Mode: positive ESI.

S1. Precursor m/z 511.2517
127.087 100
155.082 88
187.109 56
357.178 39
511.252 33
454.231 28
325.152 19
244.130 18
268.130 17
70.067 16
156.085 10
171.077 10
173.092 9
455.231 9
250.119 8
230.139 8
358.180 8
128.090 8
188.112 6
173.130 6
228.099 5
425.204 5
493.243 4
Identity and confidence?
Tentatively CC(NC(=O)C1CCCN1C(=O)CNC(=O)C1CC(O)CN1C(=O)C1CCCN1C(=O)CN)C(=O)O or a related isomer (C22H34N6O8, [M+H]+). Class: Polypeptides. (p = 0.61). RT = 29 s.
Possible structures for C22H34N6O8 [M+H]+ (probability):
- CC(NC(=O)C1CCCN1C(=O)CNC(=O)C1CC(O)CN1C(=O)C1CCCN1C(=O)CN)C(=O)O: 61%
- something else: 39%
Annotated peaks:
- 511.252: C22H35N6O8+ (precursor)
- 493.243: C22H33N6O7+ (loss of H2O)
- 454.231: C20H32N5O7+ (loss of C2H3NO)
- 357.178: C15H25N4O6+
- 325.152: C14H21N4O5+
- 268.130: C12H18N3O4+
- 250.119: C12H16N3O3+
- 244.130: C10H18N3O4+
- 230.139: C11H20NO4+
- 228.099: C9H14N3O4+
- 187.109: C8H15N2O3+
- 173.130: C8H17N2O2+
- 173.092: C7H13N2O3+
- 171.077: C7H11N2O3+
- 155.082: C7H11N2O2+
- 127.087: C6H11N2O+

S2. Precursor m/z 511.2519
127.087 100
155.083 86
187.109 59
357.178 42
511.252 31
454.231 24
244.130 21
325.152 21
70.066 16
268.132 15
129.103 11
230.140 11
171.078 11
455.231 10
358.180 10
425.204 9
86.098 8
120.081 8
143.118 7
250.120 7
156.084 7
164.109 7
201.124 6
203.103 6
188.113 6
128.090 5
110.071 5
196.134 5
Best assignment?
Tentatively CC(NC(=O)C1CCCN1C(=O)CNC(=O)C1CC(O)CN1C(=O)C1CCCN1C(=O)CN)C(=O)O or a related isomer (C22H34N6O8, [M+H]+). (p = 0.68). RT = 31 s.
Possible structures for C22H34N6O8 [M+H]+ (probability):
- CC(NC(=O)C1CCCN1C(=O)CNC(=O)C1CC(O)CN1C(=O)C1CCCN1C(=O)CN)C(=O)O: 68%
- something else: 32%
Annotated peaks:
- 511.252: C22H35N6O8+ (precursor)
- 455.231: C21H33N3O8+•
- 454.231: C20H32N5O7+ (loss of C2H3NO)
- 425.204: C19H29N4O7+ (loss of C3H6N2O)
- 357.178: C15H25N4O6+
- 325.152: C14H21N4O5+
- 268.132: C12H18N3O4+
- 250.120: C12H16N3O3+
- 244.130: C10H18N3O4+
- 230.140: C11H20NO4+
- 203.103: C8H15N2O4+
- 201.124: C9H17N2O3+
- 196.134: C11H18NO2+
- 187.109: C8H15N2O3+
- 171.078: C7H11N2O3+
- 164.109: C10H14NO+
- 155.083: C7H11N2O2+
- 143.118: C7H15N2O+
- 129.103: C6H13N2O+
- 127.087: C6H11N2O+
- 120.081: C8H10N+
- 110.071: C5H8N3+
- 86.098: C5H12N+
- 70.066: C4H8N+

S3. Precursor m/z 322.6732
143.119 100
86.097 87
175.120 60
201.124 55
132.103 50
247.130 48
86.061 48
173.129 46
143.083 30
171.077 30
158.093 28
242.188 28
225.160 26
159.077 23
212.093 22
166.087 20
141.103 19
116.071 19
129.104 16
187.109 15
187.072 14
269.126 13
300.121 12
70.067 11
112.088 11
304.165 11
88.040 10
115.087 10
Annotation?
Fragments with one fitting formula: 116.071 C5H10NO2+, 115.087 C5H11N2O+, 88.040 C3H6NO2+, 86.097 C5H12N+, 86.061 C4H8NO+. Possible markers: 86.097 (leucine or isoleucine immonium). RT = 38 s

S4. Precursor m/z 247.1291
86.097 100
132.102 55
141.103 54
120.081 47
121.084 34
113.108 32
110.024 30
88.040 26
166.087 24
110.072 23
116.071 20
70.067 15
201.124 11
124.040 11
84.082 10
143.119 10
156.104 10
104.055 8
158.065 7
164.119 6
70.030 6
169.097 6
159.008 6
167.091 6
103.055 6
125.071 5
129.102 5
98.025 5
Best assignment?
Best ion formula, uncertain: C10H19N2O5+. This scan alone may not settle the call. (p = 0.81). RT = 40 s.
Annotated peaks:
- 201.124: C9H17N2O3+ (loss of CH2O2)
- 169.097: C8H13N2O2+ (loss of C2H6O3)
- 166.087: C9H12NO2+ (loss of CH7NO3)
- 156.104: C8H14NO2+ (loss of C2H5NO3)
- 143.119: C7H15N2O+
- 141.103: C7H13N2O+
- 132.102: C6H14NO2+
- 125.071: C6H9N2O+
- 124.040: C6H6NO2+
- 120.081: C8H10N+
- 116.071: C5H10NO2+
- 113.108: C6H13N2+
- 110.024: C5H4NO2+
- 103.055: C8H7+
- 98.025: C4H4NO2+
- 88.040: C3H6NO2+
- 86.097: C5H12N+
- 84.082: C5H10N+
- 70.030: C3H4NO+

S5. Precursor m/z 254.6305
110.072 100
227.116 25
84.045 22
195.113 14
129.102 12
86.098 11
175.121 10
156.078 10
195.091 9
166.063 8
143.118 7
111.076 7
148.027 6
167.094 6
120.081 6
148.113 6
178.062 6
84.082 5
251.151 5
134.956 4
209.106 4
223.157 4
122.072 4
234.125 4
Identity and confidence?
No confident match or formula. RT = 41 s

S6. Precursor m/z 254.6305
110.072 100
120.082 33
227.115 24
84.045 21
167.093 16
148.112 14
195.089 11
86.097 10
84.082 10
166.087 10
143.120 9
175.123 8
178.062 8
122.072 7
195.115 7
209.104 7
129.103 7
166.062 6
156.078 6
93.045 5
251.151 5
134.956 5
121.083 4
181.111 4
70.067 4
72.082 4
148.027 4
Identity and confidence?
Unknown. RT = 43 s

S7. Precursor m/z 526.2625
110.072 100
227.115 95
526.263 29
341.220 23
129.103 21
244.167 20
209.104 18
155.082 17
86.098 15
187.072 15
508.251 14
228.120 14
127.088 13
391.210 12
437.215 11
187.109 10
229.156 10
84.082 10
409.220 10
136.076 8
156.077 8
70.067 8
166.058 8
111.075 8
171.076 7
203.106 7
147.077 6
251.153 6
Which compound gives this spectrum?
Tentatively CC(C)CC(NC(=O)CNC(=O)C(N)CCC(=O)O)C(=O)NC(Cc1cnc[nH]1)C(=O)NC(C)C(=O)O or a related isomer (C22H35N7O8, [M+H]+). Class: Polypeptides. (p = 0.52). RT = 45 s.
Possible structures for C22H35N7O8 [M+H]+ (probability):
- CC(C)CC(NC(=O)CNC(=O)C(N)CCC(=O)O)C(=O)NC(Cc1cnc[nH]1)C(=O)NC(C)C(=O)O: 24%
- CCC(C)C(NC(=O)CNC(=O)C(N)CCC(=O)O)C(=O)NC(Cc1cnc[nH]1)C(=O)NC(C)C(=O)O (in silico): 3%
- something else: 73%
Annotated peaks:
- 526.263: C22H36N7O8+ (precursor)
- 244.167: C11H22N3O3+
- 229.156: C11H21N2O3+
- 227.115: C9H15N4O3+
- 187.109: C8H15N2O3+
- 187.072: C7H11N2O4+
- 156.077: C6H10N3O2+
- 155.082: C7H11N2O2+
- 147.077: C5H11N2O3+
- 136.076: C8H10NO+
- 129.103: C6H13N2O+
- 127.088: C6H11N2O+
- 110.072: C5H8N3+
- 86.098: C5H12N+
- 84.082: C5H10N+

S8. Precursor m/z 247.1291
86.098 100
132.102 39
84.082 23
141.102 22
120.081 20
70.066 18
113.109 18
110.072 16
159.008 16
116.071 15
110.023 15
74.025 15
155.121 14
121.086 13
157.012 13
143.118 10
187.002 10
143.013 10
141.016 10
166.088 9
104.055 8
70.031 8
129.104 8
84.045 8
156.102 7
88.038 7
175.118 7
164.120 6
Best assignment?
Tentatively aspartylleucine, CC(C)CC(NC(=O)C(N)CC(=O)O)C(=O)O or a related isomer (C10H18N2O5, [M+H]+). Class: Carboxylic acids and derivatives. This scan alone may not settle the call. (p = 0.54). RT = 46 s.
Possible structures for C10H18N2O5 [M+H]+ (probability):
- aspartylleucine, CC(C)CC(NC(=O)C(N)CC(=O)O)C(=O)O: 20%
- beta-Aspartylleucine, CC(C)CC(NC(=O)CC(N)C(=O)O)C(=O)O: 5%
- Asp-Ile, CCC(C)C(NC(=O)C(N)CC(=O)O)C(=O)O: 4%
- 2-[(2-amino-3-carboxypropanoyl)amino]hexanoic acid, CCCCC(NC(=O)C(N)CC(=O)O)C(=O)O: 3%
- Leu-Asp, CC(C)CC(N)C(=O)NC(CC(=O)O)C(=O)O: 3%
- something else: 65%
Annotated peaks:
- 166.088: C9H12NO2+ (loss of CH7NO3)
- 156.102: C8H14NO2+ (loss of C2H5NO3)
- 143.118: C7H15N2O+
- 141.102: C7H13N2O+
- 132.102: C6H14NO2+
- 129.104: C6H13N2O+
- 121.086: C5H13O3+
- 120.081: C8H10N+
- 116.071: C5H10NO2+
- 113.109: C6H13N2+
- 86.098: C5H12N+
- 84.082: C5H10N+
- 84.045: C4H6NO+
- 74.025: C2H4NO2+
- 70.066: C4H8N+

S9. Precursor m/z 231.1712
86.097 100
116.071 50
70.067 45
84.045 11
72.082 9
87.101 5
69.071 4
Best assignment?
Tentatively H-Ile-Val-OH, CCC(C)C(N)C(=O)NC(C(=O)O)C(C)C or a related isomer (C11H22N2O3, [M+H]+). Class: Carboxylic acids and derivatives. (p = 0.58). RT = 52 s.
Possible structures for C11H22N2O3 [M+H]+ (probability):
- H-Ile-Val-OH, CCC(C)C(N)C(=O)NC(C(=O)O)C(C)C: 11%
- Leucylvaline, CC(C)CC(N)C(=O)NC(C(=O)O)C(C)C: 9%
- something else: 80%
Annotated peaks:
- 116.071: C5H10NO2+
- 86.097: C5H12N+
- 84.045: C4H6NO+
- 72.082: C4H10N+

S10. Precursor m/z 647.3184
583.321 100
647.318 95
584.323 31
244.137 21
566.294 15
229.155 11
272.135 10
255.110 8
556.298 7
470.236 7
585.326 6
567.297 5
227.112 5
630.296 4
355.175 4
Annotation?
Best ion formula, uncertain: C26H47N8O9S+. RT = 56 s

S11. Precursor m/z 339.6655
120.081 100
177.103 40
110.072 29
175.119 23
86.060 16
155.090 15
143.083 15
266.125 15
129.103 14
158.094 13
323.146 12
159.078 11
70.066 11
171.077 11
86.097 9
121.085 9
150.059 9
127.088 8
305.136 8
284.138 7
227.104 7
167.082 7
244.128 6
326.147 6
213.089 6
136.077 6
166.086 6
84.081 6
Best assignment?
Fragments with one fitting formula: 136.077 C8H10NO+, 129.103 C6H13N2O+, 127.088 C6H11N2O+, 120.081 C8H10N+, 110.072 C5H8N3+, 86.097 C5H12N+, 86.060 C4H8NO+, 84.081 C5H10N+. Possible markers: 120.081 (phenylalanine immonium), 110.072 (histidine immonium). RT = 62 s

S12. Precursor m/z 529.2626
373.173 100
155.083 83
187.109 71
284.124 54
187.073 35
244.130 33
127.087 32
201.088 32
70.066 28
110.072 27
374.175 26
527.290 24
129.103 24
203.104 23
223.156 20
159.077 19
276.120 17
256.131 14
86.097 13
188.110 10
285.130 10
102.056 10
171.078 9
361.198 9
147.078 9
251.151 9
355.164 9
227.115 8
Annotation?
Likely formula C22H36N6O9 ([M+H]+, ion C22H37N6O9+). (p = 0.85). RT = 63 s.
Annotated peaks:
- 373.173: C15H25N4O7+
- 361.198: C16H29N2O7+
- 355.164: C15H23N4O6+
- 256.131: C11H18N3O4+
- 251.151: C11H23O6+
- 244.130: C10H18N3O4+
- 201.088: C8H13N2O4+
- 187.109: C8H15N2O3+
- 187.073: C7H11N2O4+
- 171.078: C7H11N2O3+
- 159.077: C6H11N2O3+
- 155.083: C7H11N2O2+
- 147.078: C5H11N2O3+
- 129.103: C6H13N2O+
- 127.087: C6H11N2O+
- 110.072: C5H8N3+
- 102.056: C4H8NO2+
- 86.097: C5H12N+
- 70.066: C4H8N+

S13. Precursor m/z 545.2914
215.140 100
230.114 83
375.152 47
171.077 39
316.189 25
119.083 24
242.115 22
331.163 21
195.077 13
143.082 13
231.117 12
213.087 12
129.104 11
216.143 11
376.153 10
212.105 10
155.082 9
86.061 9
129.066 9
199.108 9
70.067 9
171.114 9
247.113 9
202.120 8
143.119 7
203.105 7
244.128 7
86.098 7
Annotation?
Likely formula C23H40N6O9 ([M+H]+, ion C23H41N6O9+). (p = 0.79). RT = 64 s.
Possible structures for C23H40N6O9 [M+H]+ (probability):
- CC(C)C(NC(=O)C1CCCN1C(=O)C(NC(=O)C(CCC(N)=O)NC(=O)C(N)C(C)O)C(C)O)C(=O)O (in silico): 12%
- something else: 88%
Annotated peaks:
- 375.152: C14H23N4O8+
- 331.163: C13H23N4O6+
- 316.189: C14H26N3O5+
- 247.113: C18H15O+
- 244.128: C5H18N5O6+
- 242.115: C10H16N3O4+
- 230.114: C9H16N3O4+
- 215.140: C10H19N2O3+
- 213.087: C7H11N5O3+•
- 212.105: C9H14N3O3+
- 203.105: C9H11N6+
- 202.120: C8H16N3O3+
- 199.108: C9H15N2O3+
- 195.077: C9H11N2O3+
- 171.114: C8H15N2O2+
- 171.077: C7H11N2O3+
- 155.082: C7H11N2O2+
- 143.119: C7H15N2O+
- 143.082: C6H11N2O2+
- 129.104: C6H13N2O+
- 129.066: C5H9N2O2+
- 119.083: C4H11N2O2+
- 86.098: C5H12N+
- 86.061: C4H8NO+

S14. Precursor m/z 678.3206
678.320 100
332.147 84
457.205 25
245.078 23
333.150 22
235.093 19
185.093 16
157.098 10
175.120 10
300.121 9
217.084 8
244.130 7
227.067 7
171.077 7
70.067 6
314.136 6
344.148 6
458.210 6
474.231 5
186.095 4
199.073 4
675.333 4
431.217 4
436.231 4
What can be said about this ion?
Fragments with one fitting formula: 171.077 C7H11N2O3+, 157.098 C7H13N2O2+. Candidate ion formulas, none certain: C40H44N3O7+ (score 0.24, explains 89%). RT = 65 s

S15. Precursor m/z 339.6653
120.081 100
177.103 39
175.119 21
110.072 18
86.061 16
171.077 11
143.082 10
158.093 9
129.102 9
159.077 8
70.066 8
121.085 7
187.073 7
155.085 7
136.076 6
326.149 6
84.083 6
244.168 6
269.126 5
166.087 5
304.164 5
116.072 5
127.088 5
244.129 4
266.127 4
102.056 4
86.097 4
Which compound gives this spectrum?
Fragments with one fitting formula: 120.081 C8H10N+, 110.072 C5H8N3+, 86.061 C4H8NO+, 70.066 C4H8N+. Possible markers: 120.081 (phenylalanine immonium), 110.072 (histidine immonium). RT = 67 s

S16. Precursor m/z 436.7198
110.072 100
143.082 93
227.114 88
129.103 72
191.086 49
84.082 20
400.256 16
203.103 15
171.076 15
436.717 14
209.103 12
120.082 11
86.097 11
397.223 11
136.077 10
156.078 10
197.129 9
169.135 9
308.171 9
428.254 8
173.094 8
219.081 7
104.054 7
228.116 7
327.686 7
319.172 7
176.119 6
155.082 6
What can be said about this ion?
Fragments with one fitting formula: 169.135 C9H17N2O+, 143.082 C6H11N2O2+, 136.077 C8H10NO+, 129.103 C6H13N2O+, 120.082 C8H10N+, 110.072 C5H8N3+, 86.097 C5H12N+. Possible markers: 110.072 (histidine immonium). RT = 67 s

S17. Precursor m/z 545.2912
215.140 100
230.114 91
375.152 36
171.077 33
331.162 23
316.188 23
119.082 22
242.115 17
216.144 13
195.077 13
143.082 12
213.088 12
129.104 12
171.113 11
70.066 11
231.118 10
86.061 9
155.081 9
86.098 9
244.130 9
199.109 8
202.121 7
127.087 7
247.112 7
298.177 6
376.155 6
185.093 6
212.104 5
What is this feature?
Likely formula C23H40N6O9 ([M+H]+, ion C23H41N6O9+). (p = 0.79). RT = 68 s.
Possible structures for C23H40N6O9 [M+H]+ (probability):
- CC(C)C(NC(=O)C1CCCN1C(=O)C(NC(=O)C(CCC(N)=O)NC(=O)C(N)C(C)O)C(C)O)C(=O)O (in silico): 12%
- something else: 88%
Annotated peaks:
- 375.152: C14H23N4O8+
- 316.188: C14H26N3O5+
- 298.177: C14H24N3O4+
- 244.130: C10H18N3O4+
- 242.115: C10H16N3O4+
- 230.114: C9H16N3O4+
- 215.140: C10H19N2O3+
- 213.088: C9H13N2O4+
- 212.104: C9H14N3O3+
- 199.109: C9H15N2O3+
- 195.077: C9H11N2O3+
- 185.093: C8H13N2O3+
- 171.113: C8H15N2O2+
- 171.077: C7H11N2O3+
- 143.082: C6H11N2O2+
- 129.104: C6H13N2O+
- 127.087: C6H11N2O+
- 119.082: C4H11N2O2+
- 86.098: C5H12N+
- 86.061: C4H8NO+
- 70.066: C4H8N+

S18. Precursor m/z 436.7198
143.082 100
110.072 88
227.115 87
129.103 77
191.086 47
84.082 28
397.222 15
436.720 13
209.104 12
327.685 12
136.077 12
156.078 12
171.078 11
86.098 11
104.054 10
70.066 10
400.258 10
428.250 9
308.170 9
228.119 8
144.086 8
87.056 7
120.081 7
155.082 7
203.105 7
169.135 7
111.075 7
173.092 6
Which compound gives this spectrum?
Fragments with one fitting formula: 171.078 C7H11N2O3+, 169.135 C9H17N2O+, 156.078 C6H10N3O2+, 155.082 C7H11N2O2+, 143.082 C6H11N2O2+, 129.103 C6H13N2O+, 120.081 C8H10N+, 110.072 C5H8N3+, 87.056 C3H7N2O+, 84.082 C5H10N+. Possible markers: 110.072 (histidine immonium), 84.082 (lysine or pipecolate immonium). RT = 69 s

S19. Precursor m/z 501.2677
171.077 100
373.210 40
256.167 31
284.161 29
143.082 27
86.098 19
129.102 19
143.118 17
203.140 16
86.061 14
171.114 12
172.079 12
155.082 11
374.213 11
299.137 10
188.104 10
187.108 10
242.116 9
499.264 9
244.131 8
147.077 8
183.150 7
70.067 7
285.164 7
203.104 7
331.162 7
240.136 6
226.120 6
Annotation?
Likely formula C21H36N6O8 ([M+H]+, ion C21H37N6O8+). (p = 0.90). RT = 69 s.
Possible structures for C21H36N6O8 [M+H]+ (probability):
- CCC(C)C(NC(=O)CNC(=O)C1CC(O)CN1C(=O)C(C)NC(=O)CN)C(=O)NC(C)C(=O)O (in silico): 11%
- something else: 89%
Annotated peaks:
- 373.210: C16H29N4O6+
- 331.162: C13H23N4O6+
- 299.137: C12H19N4O5+
- 284.161: C13H22N3O4+
- 256.167: C12H22N3O3+
- 244.131: C10H18N3O4+
- 242.116: C10H16N3O4+
- 240.136: C11H18N3O3+
- 226.120: C10H16N3O3+
- 203.140: C9H19N2O3+
- 188.104: C7H14N3O3+
- 187.108: C8H15N2O3+
- 183.150: C10H19N2O+
- 171.114: C8H15N2O2+
- 171.077: C7H11N2O3+
- 155.082: C7H11N2O2+
- 147.077: C5H11N2O3+
- 143.118: C7H15N2O+
- 143.082: C6H11N2O2+
- 86.098: C5H12N+
- 86.061: C4H8NO+

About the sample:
Sample origin: Akkermansia muciniphila
Acquired on: impact HD
Preparation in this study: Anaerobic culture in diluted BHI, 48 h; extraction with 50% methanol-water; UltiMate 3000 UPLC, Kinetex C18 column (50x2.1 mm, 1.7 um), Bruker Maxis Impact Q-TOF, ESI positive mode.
Time: 48 h
Medium: diluted BHI
Treatment: reference chemical compound mix
Strain: ATCC BAA-835
Extract: methanol-water (1:1)
Material: bacterial culture
Setting: anaerobic
Project: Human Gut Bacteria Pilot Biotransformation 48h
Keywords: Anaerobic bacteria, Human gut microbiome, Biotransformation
